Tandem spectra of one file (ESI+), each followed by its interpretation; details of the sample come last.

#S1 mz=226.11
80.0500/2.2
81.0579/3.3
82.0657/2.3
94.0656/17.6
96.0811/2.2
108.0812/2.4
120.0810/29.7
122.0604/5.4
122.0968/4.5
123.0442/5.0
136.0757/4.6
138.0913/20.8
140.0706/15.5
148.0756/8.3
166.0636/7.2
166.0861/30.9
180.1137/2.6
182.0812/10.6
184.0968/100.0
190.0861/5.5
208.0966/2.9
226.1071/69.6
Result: Fragments with one fitting formula: 120.0810 C8H10N+, 94.0656 C6H8N+. Commonly read as 120.0810 (phenylalanine immonium), though other structures fit. It comes off at 1.8 min.

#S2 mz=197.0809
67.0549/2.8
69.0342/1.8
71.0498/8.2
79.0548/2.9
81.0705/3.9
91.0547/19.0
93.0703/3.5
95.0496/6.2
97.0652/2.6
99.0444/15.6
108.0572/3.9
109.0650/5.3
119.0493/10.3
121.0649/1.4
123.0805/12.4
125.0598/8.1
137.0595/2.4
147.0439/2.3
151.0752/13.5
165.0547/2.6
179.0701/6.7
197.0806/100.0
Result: Possibly a dimer of the ion at 99.0444. Fragments with one fitting formula: 125.0598 C7H9O2+, 123.0805 C8H11O+, 121.0649 C8H9O+, 109.0650 C7H9O+, 99.0444 C5H7O2+, 97.0652 C6H9O+, 95.0496 C6H7O+, 93.0703 C7H9+, 91.0547 C7H7+, 81.0705 C6H9+, 79.0548 C6H7+, 71.0498 C4H7O+. Commonly read as 91.0547 (benzyl or tropylium), though other structures fit. It comes off at 2.1 min.

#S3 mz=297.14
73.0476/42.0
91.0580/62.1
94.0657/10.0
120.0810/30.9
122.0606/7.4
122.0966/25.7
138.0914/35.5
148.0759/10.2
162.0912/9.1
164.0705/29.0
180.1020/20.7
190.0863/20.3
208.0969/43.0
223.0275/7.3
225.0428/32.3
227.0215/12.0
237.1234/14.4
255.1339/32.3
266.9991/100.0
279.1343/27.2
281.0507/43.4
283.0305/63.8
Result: Fragments with one fitting formula: 138.0914 C8H12NO+, 122.0966 C8H12N+, 122.0606 C7H8NO+, 120.0810 C8H10N+, 94.0657 C6H8N+. Commonly read as 120.0810 (phenylalanine immonium), though other structures fit. It comes off at 2.0 min.

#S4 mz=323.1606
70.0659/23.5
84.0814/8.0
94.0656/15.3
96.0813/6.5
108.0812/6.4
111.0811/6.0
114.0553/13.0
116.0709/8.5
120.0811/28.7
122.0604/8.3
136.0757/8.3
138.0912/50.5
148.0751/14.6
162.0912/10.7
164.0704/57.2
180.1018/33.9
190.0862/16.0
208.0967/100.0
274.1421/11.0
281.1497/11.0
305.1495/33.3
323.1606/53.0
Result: Fragments with one fitting formula: 136.0757 C8H10NO+, 122.0604 C7H8NO+, 120.0811 C8H10N+, 116.0709 C5H10NO2+, 114.0553 C5H8NO2+, 111.0811 C7H11O+, 108.0812 C7H10N+, 96.0813 C6H10N+, 94.0656 C6H8N+, 84.0814 C5H10N+. Commonly read as 120.0811 (phenylalanine immonium), though other structures fit. It comes off at 2.2 min.

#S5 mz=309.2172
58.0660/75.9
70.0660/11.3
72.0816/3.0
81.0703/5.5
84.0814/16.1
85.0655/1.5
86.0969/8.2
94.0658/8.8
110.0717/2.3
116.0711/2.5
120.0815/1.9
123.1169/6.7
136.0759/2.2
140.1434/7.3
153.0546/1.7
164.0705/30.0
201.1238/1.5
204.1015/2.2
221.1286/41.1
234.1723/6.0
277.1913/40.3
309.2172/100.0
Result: Fragments with one fitting formula: 140.1434 C9H18N+, 123.1169 C9H15+, 94.0658 C6H8N+, 86.0969 C5H12N+, 84.0814 C5H10N+, 81.0703 C6H9+. Commonly read as 84.0814 (lysine or pipecolate immonium), though other structures fit. It comes off at 1.9 min.

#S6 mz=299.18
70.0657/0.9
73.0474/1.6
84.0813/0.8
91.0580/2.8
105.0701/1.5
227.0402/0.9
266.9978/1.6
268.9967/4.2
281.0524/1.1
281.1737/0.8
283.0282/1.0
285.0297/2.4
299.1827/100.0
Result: Fragments with one fitting formula: 105.0701 C8H9+, 84.0813 C5H10N+, 70.0657 C4H8N+. Commonly read as 84.0813 (lysine or pipecolate immonium), 70.0657 (proline immonium), though other structures fit. It comes off at 2.2 min.

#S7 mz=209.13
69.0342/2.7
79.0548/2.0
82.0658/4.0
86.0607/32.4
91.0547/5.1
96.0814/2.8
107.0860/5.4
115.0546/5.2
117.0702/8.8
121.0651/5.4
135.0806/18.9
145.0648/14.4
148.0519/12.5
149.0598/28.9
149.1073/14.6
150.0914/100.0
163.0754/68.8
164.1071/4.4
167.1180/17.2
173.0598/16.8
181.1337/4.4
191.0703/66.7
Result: Fragments with one fitting formula: 167.1180 C9H15N2O+, 150.0914 C9H12NO+, 149.1073 C9H13N2+, 135.0806 C9H11O+, 121.0651 C8H9O+, 117.0702 C9H9+, 115.0546 C9H7+, 107.0860 C8H11+, 91.0547 C7H7+, 86.0607 C4H8NO+. It comes off at 2.0 min.

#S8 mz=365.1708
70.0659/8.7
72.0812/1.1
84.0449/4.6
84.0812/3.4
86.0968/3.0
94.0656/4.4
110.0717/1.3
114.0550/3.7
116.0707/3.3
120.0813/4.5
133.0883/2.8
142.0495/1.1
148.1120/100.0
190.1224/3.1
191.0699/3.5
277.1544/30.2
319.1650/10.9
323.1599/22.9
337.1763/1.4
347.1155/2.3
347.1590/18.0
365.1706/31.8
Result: Fragments with one fitting formula: 148.1120 C10H14N+. It comes off at 2.2 min.

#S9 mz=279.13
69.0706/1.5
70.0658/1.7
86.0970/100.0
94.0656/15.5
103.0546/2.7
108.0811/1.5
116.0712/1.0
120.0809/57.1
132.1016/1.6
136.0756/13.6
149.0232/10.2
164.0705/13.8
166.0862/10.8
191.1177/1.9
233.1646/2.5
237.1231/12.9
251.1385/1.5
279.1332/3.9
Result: Fragments with one fitting formula: 136.0756 C8H10NO+, 120.0809 C8H10N+, 94.0656 C6H8N+. Commonly read as 120.0809 (phenylalanine immonium), though other structures fit. It comes off at 2.1 min.

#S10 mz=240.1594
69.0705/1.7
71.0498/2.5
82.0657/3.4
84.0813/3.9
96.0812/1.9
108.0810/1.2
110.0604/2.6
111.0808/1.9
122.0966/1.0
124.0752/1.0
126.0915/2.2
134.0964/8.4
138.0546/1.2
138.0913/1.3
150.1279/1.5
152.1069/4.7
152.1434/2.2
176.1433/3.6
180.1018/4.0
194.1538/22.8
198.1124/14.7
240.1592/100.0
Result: Fragments with one fitting formula: 152.1434 C10H18N+, 150.1279 C10H16N+, 138.0913 C8H12NO+, 134.0964 C9H12N+, 126.0915 C7H12NO+, 111.0808 C7H11O+, 110.0604 C6H8NO+, 108.0810 C7H10N+, 96.0812 C6H10N+, 84.0813 C5H10N+, 82.0657 C5H8N+, 71.0498 C4H7O+. Commonly read as 84.0813 (lysine or pipecolate immonium), though other structures fit. It comes off at 2.2 min.

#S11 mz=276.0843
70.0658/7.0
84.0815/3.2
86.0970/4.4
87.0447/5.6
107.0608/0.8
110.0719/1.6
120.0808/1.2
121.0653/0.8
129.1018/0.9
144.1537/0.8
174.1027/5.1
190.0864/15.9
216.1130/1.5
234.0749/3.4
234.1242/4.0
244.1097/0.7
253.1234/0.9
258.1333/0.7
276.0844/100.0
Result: Fragments with one fitting formula: 121.0653 C8H9O+, 120.0808 C8H10N+, 110.0719 C5H8N3+, 107.0608 C6H7N2+, 87.0447 C4H7O2+, 86.0970 C5H12N+. Commonly read as 86.0970 (leucine or isoleucine immonium), though other structures fit. It comes off at 1.9 min.

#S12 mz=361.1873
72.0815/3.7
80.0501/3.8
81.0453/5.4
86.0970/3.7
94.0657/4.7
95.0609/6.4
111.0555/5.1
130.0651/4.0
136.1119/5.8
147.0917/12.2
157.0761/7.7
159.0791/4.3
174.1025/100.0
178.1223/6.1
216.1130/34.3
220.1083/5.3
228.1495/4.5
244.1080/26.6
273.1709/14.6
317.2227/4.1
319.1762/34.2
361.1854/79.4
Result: Fragments with one fitting formula: 174.1025 C10H12N3+, 157.0761 C10H9N2+, 147.0917 C9H11N2+, 111.0555 C5H7N2O+, 95.0609 C5H7N2+, 81.0453 C4H5N2+. It comes off at 2.2 min.

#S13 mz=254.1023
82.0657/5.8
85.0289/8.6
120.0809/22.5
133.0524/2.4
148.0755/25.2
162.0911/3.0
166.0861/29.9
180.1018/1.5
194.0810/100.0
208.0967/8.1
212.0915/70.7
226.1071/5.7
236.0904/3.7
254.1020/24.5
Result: Fragments with one fitting formula: 120.0809 C8H10N+, 85.0289 C4H5O2+, 82.0657 C5H8N+. Commonly read as 120.0809 (phenylalanine immonium), though other structures fit. It comes off at 2.0 min.

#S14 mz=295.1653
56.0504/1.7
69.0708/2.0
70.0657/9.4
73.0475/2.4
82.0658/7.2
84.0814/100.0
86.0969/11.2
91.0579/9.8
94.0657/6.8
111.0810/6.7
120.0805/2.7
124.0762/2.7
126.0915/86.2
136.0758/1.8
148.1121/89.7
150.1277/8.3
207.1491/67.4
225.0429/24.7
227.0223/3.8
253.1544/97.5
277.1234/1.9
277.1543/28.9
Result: Fragments with one fitting formula: 150.1277 C10H16N+, 148.1121 C10H14N+, 126.0915 C7H12NO+, 111.0810 C7H11O+, 94.0657 C6H8N+, 86.0969 C5H12N+, 84.0814 C5H10N+, 82.0658 C5H8N+, 70.0657 C4H8N+. Commonly read as 84.0814 (lysine or pipecolate immonium), though other structures fit. It comes off at 2.2 min.

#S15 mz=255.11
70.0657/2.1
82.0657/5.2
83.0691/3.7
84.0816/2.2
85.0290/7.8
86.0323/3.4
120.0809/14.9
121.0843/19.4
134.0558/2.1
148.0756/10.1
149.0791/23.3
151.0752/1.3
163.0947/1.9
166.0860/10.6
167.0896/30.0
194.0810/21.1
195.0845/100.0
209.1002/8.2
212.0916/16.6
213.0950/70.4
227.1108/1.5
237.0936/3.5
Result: Fragments with one fitting formula: 120.0809 C8H10N+, 85.0290 C4H5O2+, 82.0657 C5H8N+. It comes off at 1.9 min.

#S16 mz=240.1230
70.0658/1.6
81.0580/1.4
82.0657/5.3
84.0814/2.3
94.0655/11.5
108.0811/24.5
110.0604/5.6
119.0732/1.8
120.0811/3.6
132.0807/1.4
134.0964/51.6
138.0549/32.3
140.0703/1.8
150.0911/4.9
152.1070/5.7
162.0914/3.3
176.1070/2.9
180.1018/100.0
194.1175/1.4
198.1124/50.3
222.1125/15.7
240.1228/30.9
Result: Fragments with one fitting formula: 152.1070 C9H14NO+, 138.0549 C7H8NO2+, 134.0964 C9H12N+, 110.0604 C6H8NO+, 108.0811 C7H10N+, 94.0655 C6H8N+, 82.0657 C5H8N+. It comes off at 2.0 min.

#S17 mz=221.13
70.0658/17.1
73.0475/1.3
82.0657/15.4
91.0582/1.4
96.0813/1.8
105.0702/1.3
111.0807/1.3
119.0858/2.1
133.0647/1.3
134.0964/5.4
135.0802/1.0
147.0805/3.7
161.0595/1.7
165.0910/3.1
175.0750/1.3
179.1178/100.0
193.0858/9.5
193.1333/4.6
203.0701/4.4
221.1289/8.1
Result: Fragments with one fitting formula: 134.0964 C9H12N+, 82.0657 C5H8N+. It comes off at 2.1 min.

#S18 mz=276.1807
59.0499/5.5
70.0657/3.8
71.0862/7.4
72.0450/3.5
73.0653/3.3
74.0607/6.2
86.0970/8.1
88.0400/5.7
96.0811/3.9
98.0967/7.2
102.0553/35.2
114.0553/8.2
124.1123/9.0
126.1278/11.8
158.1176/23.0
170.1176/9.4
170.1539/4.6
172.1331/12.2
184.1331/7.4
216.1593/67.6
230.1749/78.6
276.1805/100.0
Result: Fragments with one fitting formula: 170.1539 C10H20NO+, 170.1176 C9H16NO2+, 158.1176 C8H16NO2+, 126.1278 C8H16N+, 124.1123 C8H14N+, 114.0553 C5H8NO2+, 102.0553 C4H8NO2+, 98.0967 C6H12N+, 86.0970 C5H12N+, 74.0607 C3H8NO+. It comes off at 2.2 min.

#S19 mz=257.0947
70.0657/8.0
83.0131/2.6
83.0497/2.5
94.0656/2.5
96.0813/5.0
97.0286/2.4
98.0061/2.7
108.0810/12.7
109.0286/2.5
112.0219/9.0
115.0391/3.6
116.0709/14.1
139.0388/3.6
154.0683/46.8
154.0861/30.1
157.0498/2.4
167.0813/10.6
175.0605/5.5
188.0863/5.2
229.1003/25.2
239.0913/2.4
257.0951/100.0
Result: Fragments with one fitting formula: 116.0709 C5H10NO2+, 115.0391 C5H7O3+, 109.0286 C6H5O2+, 108.0810 C7H10N+, 97.0286 C5H5O2+, 96.0813 C6H10N+, 94.0656 C6H8N+, 83.0497 C5H7O+, 83.0131 C4H3O2+, 70.0657 C4H8N+. Commonly read as 70.0657 (proline immonium), though other structures fit. It comes off at 2.1 min.

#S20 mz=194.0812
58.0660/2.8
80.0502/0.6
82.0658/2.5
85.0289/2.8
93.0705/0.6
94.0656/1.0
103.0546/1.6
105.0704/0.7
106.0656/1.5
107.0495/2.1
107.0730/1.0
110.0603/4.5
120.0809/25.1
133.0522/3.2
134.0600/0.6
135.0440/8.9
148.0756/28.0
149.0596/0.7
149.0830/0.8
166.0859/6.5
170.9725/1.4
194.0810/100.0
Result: Fragments with one fitting formula: 120.0809 C8H10N+, 110.0603 C6H8NO+, 107.0495 C7H7O+, 106.0656 C7H8N+, 103.0546 C8H7+, 85.0289 C4H5O2+, 82.0658 C5H8N+. Commonly read as 120.0809 (phenylalanine immonium), though other structures fit. It comes off at 1.9 min.

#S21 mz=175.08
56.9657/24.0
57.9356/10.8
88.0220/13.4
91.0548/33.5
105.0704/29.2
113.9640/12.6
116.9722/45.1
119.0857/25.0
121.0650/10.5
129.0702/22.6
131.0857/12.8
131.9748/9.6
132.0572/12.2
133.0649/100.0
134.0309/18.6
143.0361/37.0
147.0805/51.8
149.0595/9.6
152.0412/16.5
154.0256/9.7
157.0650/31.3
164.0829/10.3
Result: Unassigned. It comes off at 2.0 min.

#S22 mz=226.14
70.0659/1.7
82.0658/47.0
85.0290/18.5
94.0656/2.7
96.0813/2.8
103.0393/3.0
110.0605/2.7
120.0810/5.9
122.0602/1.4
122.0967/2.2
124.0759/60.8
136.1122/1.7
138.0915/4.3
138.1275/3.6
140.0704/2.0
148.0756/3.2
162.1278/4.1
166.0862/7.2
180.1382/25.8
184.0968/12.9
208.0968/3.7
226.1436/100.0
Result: Unknown. It comes off at 1.9 min.

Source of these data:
Organism or sample type: Nigrospora oryzae
Mass spectrometer: Q Exactive Plus
Study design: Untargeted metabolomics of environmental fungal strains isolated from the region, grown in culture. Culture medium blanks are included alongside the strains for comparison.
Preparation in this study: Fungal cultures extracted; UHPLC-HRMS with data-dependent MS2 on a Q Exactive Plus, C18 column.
Method: UHPLC-HRMS ddMS2 C18 Q Exactive Plus
Project: environmental fungi dataset 01
